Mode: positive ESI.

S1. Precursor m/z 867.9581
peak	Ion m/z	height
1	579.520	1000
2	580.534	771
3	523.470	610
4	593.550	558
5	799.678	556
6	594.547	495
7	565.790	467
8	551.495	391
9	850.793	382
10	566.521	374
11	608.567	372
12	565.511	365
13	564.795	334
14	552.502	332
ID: No annotation. Retention time: 10.1 min.

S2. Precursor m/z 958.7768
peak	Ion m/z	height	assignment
1	958.780	1000	C62H104NO6+ precursor
2	876.711	143	C56H94NO6+ loss of C6H10
3	940.843	133
4	613.515	60
5	637.523	58
6	941.757	48	C62H101O6+ loss of NH3
7	625.517	43	C41H69O4+
8	639.528	40
9	611.504	20	C40H67O4+
10	612.601	18
11	800.665	16	C54H88O4+•
12	599.512	14
13	623.503	13	C41H67O4+
14	673.533	13
ID: Ion formula probably C62H104NO6+. This scan alone may not settle the call. (p = 0.74). Retention time: 10.2 min.

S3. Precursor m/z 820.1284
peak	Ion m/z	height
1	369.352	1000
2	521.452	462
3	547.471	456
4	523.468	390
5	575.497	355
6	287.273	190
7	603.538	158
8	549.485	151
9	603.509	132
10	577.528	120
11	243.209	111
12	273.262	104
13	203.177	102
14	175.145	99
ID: No confident match or formula. Retention time: 10.4 min.

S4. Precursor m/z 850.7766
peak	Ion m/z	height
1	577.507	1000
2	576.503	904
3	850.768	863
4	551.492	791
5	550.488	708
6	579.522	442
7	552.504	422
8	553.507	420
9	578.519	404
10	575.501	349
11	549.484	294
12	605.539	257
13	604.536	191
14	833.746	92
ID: Ion formula C53H102NO6+; adduct and structure open. Class: Glycerolipids. The selected precursor is its M+2 isotope peak. (p = 0.94). Retention time: 10.4 min.

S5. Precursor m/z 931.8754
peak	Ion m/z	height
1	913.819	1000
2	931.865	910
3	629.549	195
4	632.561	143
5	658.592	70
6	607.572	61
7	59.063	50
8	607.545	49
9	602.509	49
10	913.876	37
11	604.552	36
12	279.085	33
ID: Ion formula probably C59H115N2O5+. This ion alone may not settle the call. Retention time: 11.3 min.

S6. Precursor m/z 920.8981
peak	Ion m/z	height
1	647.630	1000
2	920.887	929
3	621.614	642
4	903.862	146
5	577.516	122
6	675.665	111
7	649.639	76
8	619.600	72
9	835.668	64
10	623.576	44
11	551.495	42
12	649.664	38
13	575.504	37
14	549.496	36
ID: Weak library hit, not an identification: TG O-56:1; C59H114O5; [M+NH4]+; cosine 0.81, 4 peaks. Retention time: 11.9 min.

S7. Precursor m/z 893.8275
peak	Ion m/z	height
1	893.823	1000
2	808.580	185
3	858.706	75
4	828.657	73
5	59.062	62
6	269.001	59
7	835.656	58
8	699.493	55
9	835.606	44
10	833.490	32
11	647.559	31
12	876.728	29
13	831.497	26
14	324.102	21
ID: Ion formula probably C55H109N2O6+. This ion alone may not settle the call. Retention time: 13.2 min.

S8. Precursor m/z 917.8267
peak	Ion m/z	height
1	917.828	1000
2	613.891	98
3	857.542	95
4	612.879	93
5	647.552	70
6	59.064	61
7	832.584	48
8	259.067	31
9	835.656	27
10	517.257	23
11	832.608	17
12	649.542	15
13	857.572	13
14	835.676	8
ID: Ion formula probably C57H109N2O6+. This ion alone may not settle the call. Retention time: 14.3 min.

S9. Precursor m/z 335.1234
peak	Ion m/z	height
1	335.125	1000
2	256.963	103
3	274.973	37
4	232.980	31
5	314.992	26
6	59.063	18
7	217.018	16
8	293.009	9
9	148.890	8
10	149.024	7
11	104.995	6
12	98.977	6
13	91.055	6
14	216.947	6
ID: Ion formula C19H20NaO4+; adduct and structure open. This ion alone may not settle the call. Retention time: 16.2 min.

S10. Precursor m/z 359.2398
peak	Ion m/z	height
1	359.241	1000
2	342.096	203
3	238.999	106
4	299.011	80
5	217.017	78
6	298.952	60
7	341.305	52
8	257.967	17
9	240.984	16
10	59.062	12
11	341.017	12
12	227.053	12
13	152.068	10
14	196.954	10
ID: Ion formula probably C17H36NaO6+. This ion alone may not settle the call. Retention time: 17.1 min.

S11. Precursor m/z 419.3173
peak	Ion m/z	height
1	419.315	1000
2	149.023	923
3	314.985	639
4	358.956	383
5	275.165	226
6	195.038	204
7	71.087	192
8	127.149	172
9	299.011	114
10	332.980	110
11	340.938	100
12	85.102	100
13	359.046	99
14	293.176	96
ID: [M+H]+ of C26H42O4; probably Diisononyl phthalate, CC(C)CCCCCCOC(=O)c1ccccc1C(=O)OCCCCCCC(C)C or a near isomer. Retention time: 17.6 min.

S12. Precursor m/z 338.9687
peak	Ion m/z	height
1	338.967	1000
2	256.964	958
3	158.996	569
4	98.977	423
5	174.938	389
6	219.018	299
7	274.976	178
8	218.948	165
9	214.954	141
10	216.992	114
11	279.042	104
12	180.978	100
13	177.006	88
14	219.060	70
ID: Likely inorganic or metal-containing ion. (p = 0.80). Retention time: 18.3 min.

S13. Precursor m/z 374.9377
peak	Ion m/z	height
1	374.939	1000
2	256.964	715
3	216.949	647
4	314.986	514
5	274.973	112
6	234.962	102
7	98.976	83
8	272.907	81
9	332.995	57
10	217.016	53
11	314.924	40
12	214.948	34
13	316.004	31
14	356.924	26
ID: Likely inorganic or metal-containing ion. (p = 0.80). Retention time: 19.0 min.

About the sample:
Species: Homo sapiens
Clinical group: healthy control
Material: fasted plasma
Method: positive mode QTOF
Dataset: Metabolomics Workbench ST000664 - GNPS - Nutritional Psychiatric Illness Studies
